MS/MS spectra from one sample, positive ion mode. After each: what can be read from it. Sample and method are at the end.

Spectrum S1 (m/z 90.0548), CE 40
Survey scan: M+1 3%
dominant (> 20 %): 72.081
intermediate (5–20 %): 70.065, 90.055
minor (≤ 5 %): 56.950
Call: The ion is C3H8NO2+. Much of the strong signal is not assigned to this ion. Elutes at 9.9 min.

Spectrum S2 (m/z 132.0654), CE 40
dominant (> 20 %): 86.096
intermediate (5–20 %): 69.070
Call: The ion is C5H10NO3+. A better scan would help confirm this. Much of the strong signal is not assigned to this ion. Elutes at 9.9 min.

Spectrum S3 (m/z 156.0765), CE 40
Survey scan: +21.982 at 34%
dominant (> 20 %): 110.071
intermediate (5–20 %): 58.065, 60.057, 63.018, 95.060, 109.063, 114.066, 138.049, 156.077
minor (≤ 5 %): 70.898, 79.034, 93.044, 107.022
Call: [M+H]+ of C6H9N3O2, probably histidine, NC(Cc1c[nH]cn1)C(=O)O. Likely class: Carboxylic acids and derivatives. Elutes at 10.1 min.
Possible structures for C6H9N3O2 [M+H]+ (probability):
  histidine, NC(Cc1c[nH]cn1)C(=O)O (0.82)
  other (0.18)
Peak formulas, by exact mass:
  58.065 = C3H8N+
  95.060 = C5H7N2+
  109.063 = C5H7N3+•
  110.071 = C5H8N3+ histidine immonium
  114.066 = C4H8N3O+
  156.077 = precursor

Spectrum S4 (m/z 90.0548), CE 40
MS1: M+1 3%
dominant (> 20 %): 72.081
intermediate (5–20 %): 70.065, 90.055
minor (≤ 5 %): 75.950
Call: The ion is C3H8NO2+. Much of the strong signal is not assigned to this ion. Elutes at 10.1 min.

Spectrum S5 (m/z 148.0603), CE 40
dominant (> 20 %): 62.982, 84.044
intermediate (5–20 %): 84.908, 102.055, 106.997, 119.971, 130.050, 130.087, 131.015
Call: The ion is C5H10NO4+. Much of the strong signal is not assigned to this ion. The spectrum may be mixed. Elutes at 10.2 min.

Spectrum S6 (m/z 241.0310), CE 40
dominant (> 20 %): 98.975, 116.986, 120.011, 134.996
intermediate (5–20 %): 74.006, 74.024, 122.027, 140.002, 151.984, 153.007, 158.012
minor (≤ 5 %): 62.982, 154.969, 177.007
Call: [M+H]+ of C6H12N2O4S2: Cystine, NC(CSSCC(N)C(=O)O)C(=O)O. Likely class: Carboxylic acids and derivatives. A better scan would help confirm this. The spectrum may be mixed. Elutes at 10.2 min.
Possible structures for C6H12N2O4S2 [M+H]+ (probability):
  Cystine, NC(CSSCC(N)C(=O)O)C(=O)O (0.90)
  other (0.10)
Peak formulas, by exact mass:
  74.006 = C2H4NS+
  74.024 = C2H4NO2+
  98.975 = H3O4S+
  120.011 = C3H6NO2S+
  122.027 = C3H8NO2S+
  140.002 = C2H6NO4S+
  151.984 = C3H6NO2S2+

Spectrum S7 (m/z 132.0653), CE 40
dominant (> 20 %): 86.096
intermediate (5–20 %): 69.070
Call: The ion is C5H10NO3+. A better scan would help confirm this. Much of the strong signal is not assigned to this ion. The spectrum may be mixed. Elutes at 10.2 min.

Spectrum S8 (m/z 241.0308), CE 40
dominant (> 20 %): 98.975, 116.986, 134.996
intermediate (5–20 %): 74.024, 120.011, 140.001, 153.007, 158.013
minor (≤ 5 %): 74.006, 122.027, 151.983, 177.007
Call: The ion is C6H13N2O4S2+. A better scan would help confirm this. Much of the strong signal is not assigned to this ion. The spectrum may be mixed. Elutes at 10.4 min.

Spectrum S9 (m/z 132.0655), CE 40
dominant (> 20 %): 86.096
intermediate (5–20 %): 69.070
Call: The ion is C5H10NO3+. A better scan would help confirm this. Much of the strong signal is not assigned to this ion. The spectrum may be mixed. Elutes at 10.4 min.

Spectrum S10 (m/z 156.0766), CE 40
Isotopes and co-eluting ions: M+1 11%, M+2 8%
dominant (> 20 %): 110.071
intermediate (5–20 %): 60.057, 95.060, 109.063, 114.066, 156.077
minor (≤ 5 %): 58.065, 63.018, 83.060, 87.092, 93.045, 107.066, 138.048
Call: Likely histidine, NC(Cc1c[nH]cn1)C(=O)O or a close isomer (C6H9N3O2, [M+H]+). Likely class: Carboxylic acids and derivatives. Elutes at 10.5 min.
Possible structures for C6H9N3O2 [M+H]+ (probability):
  histidine, NC(Cc1c[nH]cn1)C(=O)O (0.33)
  other (0.67)
Peak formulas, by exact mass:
  58.065 = C3H8N+
  83.060 = C4H7N2+
  95.060 = C5H7N2+
  110.071 = C5H8N3+
  114.066 = C4H8N3O+
  156.077 = precursor

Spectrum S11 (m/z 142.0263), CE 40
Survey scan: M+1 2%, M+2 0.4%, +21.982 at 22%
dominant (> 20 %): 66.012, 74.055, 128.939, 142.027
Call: Ion formula probably C2H9NO4P+. Much of the strong signal is not assigned to this ion. Elutes at 10.5 min.

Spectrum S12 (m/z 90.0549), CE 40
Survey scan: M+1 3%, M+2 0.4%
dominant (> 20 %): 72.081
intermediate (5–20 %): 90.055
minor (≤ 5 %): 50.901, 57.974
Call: Ion formula probably C3H8NO2+. Much of the strong signal is not assigned to this ion. Elutes at 10.5 min.

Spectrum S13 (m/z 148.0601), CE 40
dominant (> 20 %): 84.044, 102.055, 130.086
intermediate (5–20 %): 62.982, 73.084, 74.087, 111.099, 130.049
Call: Likely glutamic acid, NC(CCC(=O)O)C(=O)O or a close isomer (C5H9NO4, [M+H]+). Likely class: Carboxylic acids and derivatives. The spectrum may be mixed. Elutes at 10.5 min.
Possible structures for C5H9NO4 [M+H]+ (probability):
  glutamic acid, NC(CCC(=O)O)C(=O)O (0.45)
  other (0.55)
Peak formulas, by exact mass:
  84.044 = C4H6NO+
  102.055 = C4H8NO2+
  130.049 = C5H8NO3+

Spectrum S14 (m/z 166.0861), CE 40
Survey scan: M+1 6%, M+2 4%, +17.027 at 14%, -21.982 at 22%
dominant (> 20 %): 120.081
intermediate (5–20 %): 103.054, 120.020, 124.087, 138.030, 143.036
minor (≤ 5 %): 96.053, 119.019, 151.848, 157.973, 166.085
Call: Likely formula C9H11NO2 ([M+H]+, ion C9H12NO2+). A better scan would help confirm this. Elutes at 10.6 min.
Possible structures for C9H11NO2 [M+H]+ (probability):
  Phenylalanine, NC(Cc1ccccc1)C(=O)O (0.37)
  other (0.63)
Peak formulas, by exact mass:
  103.054 = C8H7+
  120.081 = C8H10N+
  166.085 = precursor

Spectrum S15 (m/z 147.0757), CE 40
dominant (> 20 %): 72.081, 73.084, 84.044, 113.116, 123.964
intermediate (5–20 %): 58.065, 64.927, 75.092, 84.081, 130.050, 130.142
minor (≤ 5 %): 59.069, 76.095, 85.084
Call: [M+H]+ of C5H10N2O3; a weak lead is Glutamine, NC(=O)CCC(N)C(=O)O or something close to it. Much of the strong signal is not assigned to this ion. The spectrum may be mixed. Elutes at 10.7 min.

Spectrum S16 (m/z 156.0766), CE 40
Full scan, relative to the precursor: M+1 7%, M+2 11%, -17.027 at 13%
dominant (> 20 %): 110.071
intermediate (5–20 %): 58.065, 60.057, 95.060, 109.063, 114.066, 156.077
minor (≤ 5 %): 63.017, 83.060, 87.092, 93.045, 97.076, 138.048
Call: [M+H]+ of C6H9N3O2, probably histidine, NC(Cc1c[nH]cn1)C(=O)O. Likely class: Carboxylic acids and derivatives. Elutes at 10.7 min.
Possible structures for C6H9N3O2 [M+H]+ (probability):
  histidine, NC(Cc1c[nH]cn1)C(=O)O (0.87)
  other (0.13)
Peak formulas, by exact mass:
  58.065 = C3H8N+
  83.060 = C4H7N2+ (*Cc1c[nH]cn1)
  95.060 = C5H7N2+
  110.071 = C5H8N3+ histidine immonium
  114.066 = C4H8N3O+
  156.077 = precursor

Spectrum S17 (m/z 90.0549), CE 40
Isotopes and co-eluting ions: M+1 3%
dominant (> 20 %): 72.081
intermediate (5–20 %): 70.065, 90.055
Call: The ion is C3H8NO2+. Much of the strong signal is not assigned to this ion. Elutes at 10.7 min.

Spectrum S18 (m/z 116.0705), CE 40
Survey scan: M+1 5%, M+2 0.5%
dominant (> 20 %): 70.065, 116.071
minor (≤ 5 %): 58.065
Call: Likely Proline, O=C(O)C1CCCN1 or a close isomer (C5H9NO2, [M+H]+). Likely class: Carboxylic acids and derivatives. Elutes at 10.8 min.
Possible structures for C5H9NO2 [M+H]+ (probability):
  Proline, O=C(O)C1CCCN1 (0.49)
  other (0.51)
Peak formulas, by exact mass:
  70.065 = C4H8N+
  116.071 = precursor

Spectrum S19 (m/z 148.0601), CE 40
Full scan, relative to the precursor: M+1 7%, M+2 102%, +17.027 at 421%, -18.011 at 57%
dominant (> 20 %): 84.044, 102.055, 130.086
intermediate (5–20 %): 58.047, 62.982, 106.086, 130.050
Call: Likely glutamic acid, NC(CCC(=O)O)C(=O)O or a close isomer (C5H9NO4, [M+H]+). Likely class: Carboxylic acids and derivatives. Elutes at 10.8 min.
Possible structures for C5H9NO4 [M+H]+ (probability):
  glutamic acid, NC(CCC(=O)O)C(=O)O (0.45)
  other (0.55)
Peak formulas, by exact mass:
  84.044 = C4H6NO+
  102.055 = C4H8NO2+
  130.050 = C5H8NO3+

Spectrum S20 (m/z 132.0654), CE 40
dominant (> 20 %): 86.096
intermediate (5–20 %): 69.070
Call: The ion is C5H10NO3+. A better scan would help confirm this. Much of the strong signal is not assigned to this ion. The spectrum may be mixed. Elutes at 10.8 min.

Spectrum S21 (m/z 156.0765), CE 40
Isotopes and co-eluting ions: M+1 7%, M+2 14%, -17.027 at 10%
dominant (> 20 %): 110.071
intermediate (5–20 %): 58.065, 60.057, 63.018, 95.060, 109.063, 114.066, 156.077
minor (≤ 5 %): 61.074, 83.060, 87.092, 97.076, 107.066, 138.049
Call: Likely histidine, NC(Cc1c[nH]cn1)C(=O)O or a close isomer (C6H9N3O2, [M+H]+). Likely class: Carboxylic acids and derivatives. Elutes at 10.9 min.
Possible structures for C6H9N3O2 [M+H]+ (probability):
  histidine, NC(Cc1c[nH]cn1)C(=O)O (0.33)
  other (0.67)
Peak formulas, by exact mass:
  58.065 = C3H8N+
  95.060 = C5H7N2+
  97.076 = C5H9N2+
  109.063 = C5H7N3+•
  110.071 = C5H8N3+
  114.066 = C4H8N3O+
  156.077 = precursor

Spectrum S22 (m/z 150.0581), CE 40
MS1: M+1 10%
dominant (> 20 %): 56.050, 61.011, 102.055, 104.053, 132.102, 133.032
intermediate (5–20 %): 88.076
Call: [M+H]+ of C5H11NO2S, probably Methionine, CSCCC(N)C(=O)O. Likely class: Carboxylic acids and derivatives. Elutes at 10.9 min.
Possible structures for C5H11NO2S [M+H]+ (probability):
  Methionine, CSCCC(N)C(=O)O (0.89)
  other (0.11)
Peak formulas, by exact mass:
  56.050 = C3H6N+
  61.011 = C2H5S+
  88.076 = C4H10NO+
  102.055 = C4H8NO2+
  104.053 = C4H10NS+
  133.032 = C5H9O2S+

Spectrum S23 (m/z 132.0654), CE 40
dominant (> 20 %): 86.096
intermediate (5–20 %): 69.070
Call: The ion is C5H10NO3+. A better scan would help confirm this. Much of the strong signal is not assigned to this ion. The spectrum may be mixed. Elutes at 11.0 min.

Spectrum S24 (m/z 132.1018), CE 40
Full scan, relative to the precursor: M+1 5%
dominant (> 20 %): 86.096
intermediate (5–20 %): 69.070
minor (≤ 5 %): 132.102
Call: Likely formula C6H13NO2 ([M+H]+, ion C6H14NO2+). Likely class: Carboxylic acids and derivatives. Elutes at 11.1 min.
Possible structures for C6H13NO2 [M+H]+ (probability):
  Norleucine, CCCCC(N)C(=O)O (0.30)
  Leucine, CC(C)CC(N)C(=O)O (0.08)
  other (0.62)
Peak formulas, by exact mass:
  69.070 = C5H9+
  86.096 = C5H12N+
  132.102 = precursor

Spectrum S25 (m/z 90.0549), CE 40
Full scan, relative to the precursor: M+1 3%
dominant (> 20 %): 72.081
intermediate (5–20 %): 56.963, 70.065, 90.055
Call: Ion formula probably C3H8NO2+. Much of the strong signal is not assigned to this ion. Elutes at 11.1 min.

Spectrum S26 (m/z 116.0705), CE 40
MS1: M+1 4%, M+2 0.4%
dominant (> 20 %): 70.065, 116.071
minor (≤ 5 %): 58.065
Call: Likely Proline, O=C(O)C1CCCN1 or a close isomer (C5H9NO2, [M+H]+). Likely class: Carboxylic acids and derivatives. Elutes at 11.2 min.
Possible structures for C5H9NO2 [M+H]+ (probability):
  Proline, O=C(O)C1CCCN1 (0.49)
  other (0.51)
Peak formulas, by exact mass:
  70.065 = C4H8N+
  116.071 = precursor

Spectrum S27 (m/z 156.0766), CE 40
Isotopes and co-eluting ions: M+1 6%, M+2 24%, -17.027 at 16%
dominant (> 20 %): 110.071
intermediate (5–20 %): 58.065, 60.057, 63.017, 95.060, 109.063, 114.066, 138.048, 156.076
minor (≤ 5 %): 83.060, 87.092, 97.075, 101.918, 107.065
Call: [M+H]+ of C6H9N3O2, probably histidine, NC(Cc1c[nH]cn1)C(=O)O. Elutes at 11.3 min.
Possible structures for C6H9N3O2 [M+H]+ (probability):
  histidine, NC(Cc1c[nH]cn1)C(=O)O (0.82)
  other (0.18)
Peak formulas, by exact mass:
  58.065 = C3H8N+
  83.060 = C4H7N2+ (*Cc1c[nH]cn1)
  95.060 = C5H7N2+
  97.075 = C5H9N2+
  110.071 = C5H8N3+ histidine immonium
  114.066 = C4H8N3O+
  156.076 = precursor

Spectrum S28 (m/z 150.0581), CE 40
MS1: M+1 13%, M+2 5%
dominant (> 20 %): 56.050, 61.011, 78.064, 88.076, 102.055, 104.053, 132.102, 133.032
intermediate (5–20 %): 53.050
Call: [M+H]+ of C5H11NO2S, probably Methionine, CSCCC(N)C(=O)O. Elutes at 11.3 min.
Possible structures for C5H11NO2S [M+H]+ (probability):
  Methionine, CSCCC(N)C(=O)O (0.88)
  other (0.12)
Peak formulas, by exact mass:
  56.050 = C3H6N+
  61.011 = C2H5S+
  88.076 = C4H10NO+
  102.055 = C4H8NO2+
  104.053 = C4H10NS+
  133.032 = C5H9O2S+

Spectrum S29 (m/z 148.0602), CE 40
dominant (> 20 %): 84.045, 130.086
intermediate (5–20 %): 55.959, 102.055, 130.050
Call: Likely formula C5H9NO4 ([M+H]+, ion C5H10NO4+). The spectrum may be mixed. Elutes at 11.4 min.
Possible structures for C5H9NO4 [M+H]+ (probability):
  glutamic acid, NC(CCC(=O)O)C(=O)O (0.48)
  4-Hydroxyglutamate semialdehyde, NC(CC(O)C=O)C(=O)O (0.07)
  other (0.45)
Peak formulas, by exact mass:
  84.045 = C4H6NO+
  102.055 = C4H8NO2+
  130.050 = C5H8NO3+

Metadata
Species: Mus musculus
Mass spectrometer: Thermo Q Exactive Orbitrap
Treatment: vehicle (saline, oral gavage)
Material: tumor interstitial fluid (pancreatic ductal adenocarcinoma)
Time: 2 hours after treatment
This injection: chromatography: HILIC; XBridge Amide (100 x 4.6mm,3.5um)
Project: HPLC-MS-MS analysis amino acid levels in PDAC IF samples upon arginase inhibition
